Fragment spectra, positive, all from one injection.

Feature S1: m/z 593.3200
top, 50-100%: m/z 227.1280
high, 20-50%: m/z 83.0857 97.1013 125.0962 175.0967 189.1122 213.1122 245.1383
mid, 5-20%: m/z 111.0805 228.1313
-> Small ions: 97.1013 C7H13+, 83.0857 C6H11+. Candidate ion formulas, none certain: C28H49O13+ (95% of fragment height). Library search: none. tR 3.4 min.

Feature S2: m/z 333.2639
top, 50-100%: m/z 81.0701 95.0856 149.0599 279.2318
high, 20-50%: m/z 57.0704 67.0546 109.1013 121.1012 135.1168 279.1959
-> Composition C18H37O5+; not identified further. Likely class: Fatty Acyls. tR 3.4 min.
Peaks: 57.0704: C4H9+; 67.0546: C5H7+; 81.0701: C6H9+; 95.0856: C7H11+; 109.1013: C8H13+; 121.1012: C9H13+; 135.1168: C10H15+ loss of C8H22O5; 279.2318: C18H31O2+ loss of 3 H2O

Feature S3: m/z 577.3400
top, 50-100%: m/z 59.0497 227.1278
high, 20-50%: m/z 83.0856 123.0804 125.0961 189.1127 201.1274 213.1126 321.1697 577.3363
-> Ion formula probably C32H49O9+. A better scan would help confirm this. tR 3.4 min.
Peaks: 59.0497: C3H7O+; 83.0856: C6H11+; 123.0804: C8H11O+; 125.0961: C8H13O+; 189.1127: C9H17O4+; 201.1274: C14H17O+; 213.1126: C11H17O4+; 227.1278: C12H19O4+; 321.1697: C18H25O5+; 577.3363: C32H49O9+ (precursor)

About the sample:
Sample origin: Homo sapiens
Acquired on: Q Exactive
Sample metadata: material: feces; extract: ethanol-water (9:1); method: C18 reverse phase, positive ESI, Q Exactive; time: day 8
Tags: SEED, untargeted metabolomics, fecal
